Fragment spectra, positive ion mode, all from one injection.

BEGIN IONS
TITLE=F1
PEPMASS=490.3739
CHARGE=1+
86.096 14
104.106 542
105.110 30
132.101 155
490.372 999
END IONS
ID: [M+H]+ of C26H51NO7; probably LDGCC 16:0, CCCCCCCCCCCCCCCC(=O)OCC(O)COC(OCC[N+](C)(C)C)C(=O)[O-] or a near isomer. Confidence 0.84. Elutes at 551 s.
Peak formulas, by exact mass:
- 490.372: precursor
- 132.101: C6H14NO2+
- 104.106: C5H14NO+
Chance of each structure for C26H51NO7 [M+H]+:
- 0.84 LDGCC 16:0, CCCCCCCCCCCCCCCC(=O)OCC(O)COC(OCC[N+](C)(C)C)C(=O)[O-]
- 0.16 other

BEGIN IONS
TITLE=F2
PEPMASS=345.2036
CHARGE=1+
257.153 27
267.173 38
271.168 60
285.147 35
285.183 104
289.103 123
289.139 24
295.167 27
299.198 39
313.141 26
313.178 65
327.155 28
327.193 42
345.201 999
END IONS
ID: Reads as calcium adduct ion (CaC13H34N2O4Na+). Confidence 0.50. Elutes at 552 s.

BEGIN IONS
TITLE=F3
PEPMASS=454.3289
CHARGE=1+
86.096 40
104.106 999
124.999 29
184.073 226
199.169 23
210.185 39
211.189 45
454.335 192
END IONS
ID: Likely the lipid LPC O-14:0 (C22H48NO6P, [M+H]+). Confidence 0.78. Elutes at 530 s.
Peak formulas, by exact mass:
- 184.073: C5H15NO4P+
- 104.106: C5H14NO+

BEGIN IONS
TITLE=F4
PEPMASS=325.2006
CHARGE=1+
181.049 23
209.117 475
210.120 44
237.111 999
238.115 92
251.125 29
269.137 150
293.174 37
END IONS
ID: Likely formula C18H28O5 ([M+H]+, ion C18H29O5+). Confidence 0.82. Elutes at 544 s.
Peak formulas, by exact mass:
- 269.137: C14H21O5+ (loss of C4H8)
- 237.111: C13H17O4+ (loss of C5H12O)
- 209.117: C12H17O3+ (loss of C6H12O2)

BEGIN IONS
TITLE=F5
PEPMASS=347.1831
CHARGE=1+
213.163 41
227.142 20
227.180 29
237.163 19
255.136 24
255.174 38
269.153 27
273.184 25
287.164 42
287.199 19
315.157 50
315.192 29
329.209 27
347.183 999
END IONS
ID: Tentative composition C18H28NaO5+. A better scan would help confirm this. Confidence 0.80. Elutes at 538 s.
Peak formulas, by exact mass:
- 347.183: precursor
- 287.164: C18H23O3+ (loss of H5NaO2)
- 273.184: C18H25O2+ (loss of H3NaO3)
- 255.174: C18H23O+ (loss of H5NaO4)
- 255.136: C17H19O2+ (loss of CH9NaO3)
- 227.142: C16H19O+ (loss of C2H9NaO4)
- 213.163: C16H21+ (loss of C2H7NaO5)
Chance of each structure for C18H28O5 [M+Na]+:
- 0.10 CCCCC1C(=O)OC2OC3(C)CCC4C(C)CCC1C24OO3
- 0.10 CC(=O)CC1OC2OC3(C)CCC4C(C)CCC(C1C)C24OO3
- 0.08 CC(C)CC1C(=O)OC2OC3(C)CCC4C(C)CCC1C24OO3
- 0.05 C=CCOCC1(C)OC2OC3(C)CCC4C(C)CCC1C24OO3
- 0.67 other

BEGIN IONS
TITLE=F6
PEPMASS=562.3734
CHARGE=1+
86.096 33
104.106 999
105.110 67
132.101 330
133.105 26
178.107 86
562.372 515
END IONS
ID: [M+H]+ of C32H51NO7; a weak lead is LDGCC 22:6, CCC=CCC=CCC=CCC=CCC=CCC=CCCC(=O)OCC(O)COC(OCC[N+](C)(C)C)C(=O)[O-] or something close to it. Confidence 0.66. Elutes at 531 s.
Peak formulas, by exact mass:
- 562.372: precursor
- 178.107: C7H16NO4+
- 132.101: C6H14NO2+
- 104.106: C5H14NO+
Chance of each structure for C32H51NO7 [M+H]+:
- 0.66 LDGCC 22:6, CCC=CCC=CCC=CCC=CCC=CCC=CCCC(=O)OCC(O)COC(OCC[N+](C)(C)C)C(=O)[O-]
- 0.03 CCC=CCC=CCC=CCC=CCC=CCC=CCCC(=O)OC(CO)COC(OCC[N+](C)(C)C)C(=O)[O-] (in silico)
- 0.31 other

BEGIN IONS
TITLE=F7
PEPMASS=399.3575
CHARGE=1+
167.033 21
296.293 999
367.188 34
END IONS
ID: Likely formula C23H46N2O3 ([M+H]+, ion C23H47N2O3+). A better scan would help confirm this. Confidence 0.83. Elutes at 549 s.
Peak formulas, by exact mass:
- 296.293: C19H38NO+ (loss of C4H9NO2)
Chance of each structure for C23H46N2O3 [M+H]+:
- 0.32 pendecamaine, CCCCCCCCCCCCCCCC(=O)NCCC[N+](C)(C)CC(=O)[O-]
- 0.68 other

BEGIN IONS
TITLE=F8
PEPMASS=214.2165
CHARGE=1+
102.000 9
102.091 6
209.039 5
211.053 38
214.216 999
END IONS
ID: Ion formula C13H28NO+; adduct and structure open. A better scan would help confirm this. Elutes at 562 s.

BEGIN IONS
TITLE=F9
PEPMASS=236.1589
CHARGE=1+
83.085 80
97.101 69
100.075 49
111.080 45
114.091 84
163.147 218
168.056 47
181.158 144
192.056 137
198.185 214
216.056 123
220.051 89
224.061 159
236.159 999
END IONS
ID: Tentative composition C12H25ClNO+. What was isolated is the M+2 isotope of that ion. Elutes at 522 s.

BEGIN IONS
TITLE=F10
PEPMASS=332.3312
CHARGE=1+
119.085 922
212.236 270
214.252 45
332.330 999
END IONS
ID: [M]+ of C23H42N; probably dodecyl-[(4-ethylphenyl)methyl]-dimethylazanium, CCCCCCCCCCCC[N+](C)(C)Cc1ccc(CC)cc1 or a near isomer. Confidence 0.72. Elutes at 548 s.
Peak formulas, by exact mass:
- 332.330: precursor
- 214.252: C14H32N+ (loss of C9H10)
- 212.236: C14H30N+ (loss of C9H12)
- 119.085: C9H11+
Chance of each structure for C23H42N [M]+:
- 0.72 dodecyl-[(4-ethylphenyl)methyl]-dimethylazanium, CCCCCCCCCCCC[N+](C)(C)Cc1ccc(CC)cc1
- 0.28 other

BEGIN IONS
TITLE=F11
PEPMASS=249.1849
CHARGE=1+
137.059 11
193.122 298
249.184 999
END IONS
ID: [M+H]+ of C16H24O2, probably 3',5'-Bis(tert-butyl)-4'-hydroxyacetophenone, CC(=O)c1cc(C(C)(C)C)c(O)c(C(C)(C)C)c1. Confidence 0.74. Elutes at 564 s.
Peak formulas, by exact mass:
- 249.184: precursor
- 193.122: C12H17O2+ (*c1cc(C(C)=O)cc(C(C)(C)C)c1O)
Chance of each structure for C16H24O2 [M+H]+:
- 0.74 3',5'-Bis(tert-butyl)-4'-hydroxyacetophenone, CC(=O)c1cc(C(C)(C)C)c(O)c(C(C)(C)C)c1
- 0.03 1-(3,5-ditert-butyl-2-hydroxyphenyl)ethanone, CC(=O)c1cc(C(C)(C)C)cc(C(C)(C)C)c1O
- 0.03 7-tert-butyl-2,2,8-trimethyl-3,4-dihydrochromen-6-ol, Cc1c2c(cc(O)c1C(C)(C)C)CCC(C)(C)O2
- 0.20 other

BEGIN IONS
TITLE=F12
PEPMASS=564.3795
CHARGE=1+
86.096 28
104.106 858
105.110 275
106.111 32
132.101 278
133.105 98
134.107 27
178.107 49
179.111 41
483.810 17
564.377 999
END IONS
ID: Fragments with one fitting formula: 132.101 C6H14NO2+, 104.106 C5H14NO+. Often a marker: 104.106 (choline); isomers are possible. Elutes at 531 s.

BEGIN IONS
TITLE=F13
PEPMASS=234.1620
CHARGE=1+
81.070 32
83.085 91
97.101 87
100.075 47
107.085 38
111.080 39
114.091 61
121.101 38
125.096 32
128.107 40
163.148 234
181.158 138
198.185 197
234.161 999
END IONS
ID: Tentative composition C12H25ClNO+. Confidence 0.79. Elutes at 522 s.
Peak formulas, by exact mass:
- 234.161: precursor
- 198.185: C12H24NO+ (loss of HCl)
- 128.107: C7H14NO+ (loss of C5H11Cl)
- 125.096: C8H13O+ (loss of C4H12ClN)
- 121.101: C9H13+ (loss of C3H12ClNO)
- 114.091: C6H12NO+ (loss of C6H13Cl)
- 111.080: C7H11O+ (loss of C5H14ClN)
- 107.085: C8H11+ (loss of C4H14ClNO)
- 100.075: C5H10NO+ (loss of C7H15Cl)
- 97.101: C7H13+ (loss of C5H12ClNO)
- 83.085: C6H11+ (loss of C6H14ClNO)
- 81.070: C6H9+ (loss of C6H16ClNO)

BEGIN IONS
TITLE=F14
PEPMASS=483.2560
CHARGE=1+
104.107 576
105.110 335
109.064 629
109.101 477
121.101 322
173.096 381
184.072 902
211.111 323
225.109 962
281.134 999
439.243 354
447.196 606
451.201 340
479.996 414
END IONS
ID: Fragments with one fitting formula: 121.101 C9H13+, 109.101 C8H13+, 109.064 C7H9O+, 104.107 C5H14NO+. Often a marker: 104.107 (choline); isomers are possible. Elutes at 541 s.

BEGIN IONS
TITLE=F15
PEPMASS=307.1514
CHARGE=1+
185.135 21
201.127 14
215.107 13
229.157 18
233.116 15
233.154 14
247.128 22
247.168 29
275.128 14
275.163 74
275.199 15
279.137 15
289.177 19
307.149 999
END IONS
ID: Precursor loses C2H4O2 to 247.128. Elutes at 538 s.

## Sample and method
Source given for the study: environmental samples
Acquired on: LTQ Orbitrap Elite
Material: seawater or river water, PPL solid-phase extract
Data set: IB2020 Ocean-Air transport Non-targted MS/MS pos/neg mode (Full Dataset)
